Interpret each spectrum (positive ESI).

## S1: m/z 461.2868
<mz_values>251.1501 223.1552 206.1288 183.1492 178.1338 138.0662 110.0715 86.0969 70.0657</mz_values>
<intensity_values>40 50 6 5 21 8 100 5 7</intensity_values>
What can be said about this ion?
By mass alone: 138.0662 C6H8N3O+, 110.0715 C5H8N3+, 86.0969 C5H12N+, 70.0657 C4H8N+. Commonly read as 110.0715 (histidine immonium), though other structures fit. Tentative formulas, best first: C23H37N6O4+ (93% of fragment height). tR 2.1 min.

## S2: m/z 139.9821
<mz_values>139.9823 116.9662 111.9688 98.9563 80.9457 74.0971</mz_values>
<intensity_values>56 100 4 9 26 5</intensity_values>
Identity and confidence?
Reads as inorganic or metal-containing ion. tR 2.1 min.

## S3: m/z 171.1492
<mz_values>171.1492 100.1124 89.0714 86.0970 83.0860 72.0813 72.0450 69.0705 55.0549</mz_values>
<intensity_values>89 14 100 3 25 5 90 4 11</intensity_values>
<ann>"C9H19N2O+ precursor" "C6H14N+ (loss of C3H5NO)" "C3H9N2O+ (loss of C6H10)" "" "C6H11+ (loss of C3H8N2O)" "C4H10N+ (loss of C5H9NO)" "C3H6NO+ (loss of C6H13N)" "" "C4H7+"</ann>
Annotation?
Ion C9H19N2O+, likely [M+H]+ of C9H18N2O; structure open. tR 2.1 min.
Structure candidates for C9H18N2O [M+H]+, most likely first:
0.28 3-Cyclohexyl-1,1-dimethylurea, CN(C)C(=O)NC1CCCCC1
0.72 other

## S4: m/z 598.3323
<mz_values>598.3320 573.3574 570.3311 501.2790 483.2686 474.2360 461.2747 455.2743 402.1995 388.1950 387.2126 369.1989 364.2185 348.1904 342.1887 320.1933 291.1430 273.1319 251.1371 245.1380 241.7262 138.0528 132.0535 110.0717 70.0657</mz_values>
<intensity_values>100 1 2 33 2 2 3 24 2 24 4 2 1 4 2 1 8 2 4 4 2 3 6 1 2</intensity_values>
<ann>"C28H45N7NaO6+ precursor" "" "" "" "C23H36N6NaO4+" "" "C22H38N4NaO5+" "C22H36N6NaO3+" "" "C14H26N7O6+" "C17H28N6NaO3+" "" "" "" "" "C12H26N5O5+" "C12H20N4NaO3+" "" "C11H20N2NaO3+" "" "" "" "C5H7N3Na+" "C5H8N3+" "C4H8N+"</ann>
Annotation?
Ion C28H45N7NaO6+, likely [M+Na]+ of C28H45N7O6; structure open. Class: Polypeptides. tR 2.2 min.
Structure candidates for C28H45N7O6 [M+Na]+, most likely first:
0.30 CC(C)CC(NC(=O)C1CCCN1C(=O)C(CC(C)C)NC(=O)C(N)Cc1cnc[nH]1)C(=O)N1CCCC1C(=O)O
0.04 CCC(C)C(NC(=O)C1CCCN1C(=O)C(NC(=O)C(N)Cc1cnc[nH]1)C(C)CC)C(=O)N1CCCC1C(=O)O (in silico)
0.66 other

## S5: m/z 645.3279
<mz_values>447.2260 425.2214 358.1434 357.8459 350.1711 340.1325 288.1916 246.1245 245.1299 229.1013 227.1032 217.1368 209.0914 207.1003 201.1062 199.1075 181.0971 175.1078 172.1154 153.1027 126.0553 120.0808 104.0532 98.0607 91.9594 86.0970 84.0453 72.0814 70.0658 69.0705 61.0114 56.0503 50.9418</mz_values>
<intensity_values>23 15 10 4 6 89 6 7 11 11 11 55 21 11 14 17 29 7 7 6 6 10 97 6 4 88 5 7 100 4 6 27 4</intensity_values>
<ann>"" "" "C15H24N3O5S+" "" "C17H24N3O5+" "" "C13H26N3O4+" "C13H16N3O2+" "" "" "C10H15N2O4+" "C10H21N2OS+" "C8H11N5O2+•" "" "C9H17N2OS+" "C9H15N2O3+" "C9H13N2O2+" "C7H15N2O3+" "C9H18NS+" "C8H13N2O+" "C6H8NO2+" "C8H10N+" "C4H10NS+" "C5H8NO+" "" "C5H12N+" "C4H6NO+" "C4H10N+" "C4H8N+" "C5H9+" "C2H5S+" "C3H6N+" ""</ann>
Identity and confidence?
Ion formula probably C28H49N6O9S+. tR 2.2 min.
Structure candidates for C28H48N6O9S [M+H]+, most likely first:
0.19 CCC(C)C(NC(=O)C(CCSC)NC(=O)C1CCCN1C(=O)C(N)CCC(=O)O)C(=O)NCC(=O)NC(C(=O)O)C(C)C
0.81 other

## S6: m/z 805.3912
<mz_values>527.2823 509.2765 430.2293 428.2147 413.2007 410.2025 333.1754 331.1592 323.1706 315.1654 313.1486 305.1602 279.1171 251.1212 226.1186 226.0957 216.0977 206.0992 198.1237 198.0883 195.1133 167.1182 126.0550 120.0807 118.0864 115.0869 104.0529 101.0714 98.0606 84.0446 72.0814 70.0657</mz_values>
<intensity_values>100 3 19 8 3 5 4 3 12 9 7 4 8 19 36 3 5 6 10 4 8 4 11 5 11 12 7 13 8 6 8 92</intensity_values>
<ann>"" "" "" "C18H30N5O7+" "" "" "C17H25N4OS+" "" "C14H27O8+" "C12H27O9+" "C17H21N4S+" "C14H25O7+" "" "" "C10H16N3O3+" "" "C8H14N3O4+" "" "C9H16N3O2+" "" "" "" "C6H8NO2+" "C8H10N+" "C5H12NO2+" "C5H11N2O+" "C4H10NS+" "C4H9N2O+" "C5H8NO+" "C4H6NO+" "C4H10N+" "C4H8N+"</ann>
Annotation?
Ion C37H57N8O10S+, likely [M+H]+ of C37H56N8O10S; structure open. tR 2.2 min.
Structure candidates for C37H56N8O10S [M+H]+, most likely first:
0.10 CSCCC(N)C(=O)NC(Cc1ccccc1)C(=O)N1CCCC1C(=O)N1CCCC1C(=O)NC(CCC(N)=O)C(=O)NC(CO)C(=O)NC(C(=O)O)C(C)C (in silico)
0.90 other

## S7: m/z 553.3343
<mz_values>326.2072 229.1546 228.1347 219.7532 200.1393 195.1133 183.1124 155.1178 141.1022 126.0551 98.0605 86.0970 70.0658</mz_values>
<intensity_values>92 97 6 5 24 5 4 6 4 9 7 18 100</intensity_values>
<ann>"C16H28N3O4+" "C11H21N2O3+" "C10H18N3O3+" "" "C9H18N3O2+" "C10H15N2O2+" "C9H15N2O2+" "C8H15N2O+" "C7H13N2O+" "C6H8NO2+" "C5H8NO+" "C5H12N+" "C4H8N+"</ann>
Best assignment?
[M+H]+ of C26H44N6O7; a weak lead is CCC(C)C(NC(=O)C(N)CC(N)=O)C(=O)N1CCCC1C(=O)N1CCCC1C(=O)NC(CC(C)C)C(=O)O or something close to it. Class: Polypeptides. tR 2.2 min.
Structure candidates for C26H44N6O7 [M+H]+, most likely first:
0.30 CCC(C)C(NC(=O)C(N)CC(N)=O)C(=O)N1CCCC1C(=O)N1CCCC1C(=O)NC(CC(C)C)C(=O)O
0.10 CCC(C)C(NC(=O)C1CCCN1C(=O)C1CCCN1C(=O)C(NC(=O)C(N)CC(N)=O)C(C)CC)C(=O)O (in silico)
0.60 other

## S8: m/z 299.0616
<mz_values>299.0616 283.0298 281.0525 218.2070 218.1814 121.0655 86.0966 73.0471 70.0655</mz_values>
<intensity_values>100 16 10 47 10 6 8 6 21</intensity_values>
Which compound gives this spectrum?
Mass differences fit H2O to 281.0525. By mass alone: 86.0966 C5H12N+, 70.0655 C4H8N+. Commonly read as 86.0966 (leucine or isoleucine immonium), 70.0655 (proline immonium), though other structures fit. tR 2.2 min.

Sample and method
The study covers: Botrytis cinerea, Bacillus subtilis
MS platform: Q Exactive HF
Preparation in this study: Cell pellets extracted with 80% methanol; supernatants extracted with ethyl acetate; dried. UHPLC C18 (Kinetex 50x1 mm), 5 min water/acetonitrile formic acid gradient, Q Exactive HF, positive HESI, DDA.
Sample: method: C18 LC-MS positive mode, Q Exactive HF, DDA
Title: Botrytis-Bacillus - Interaction
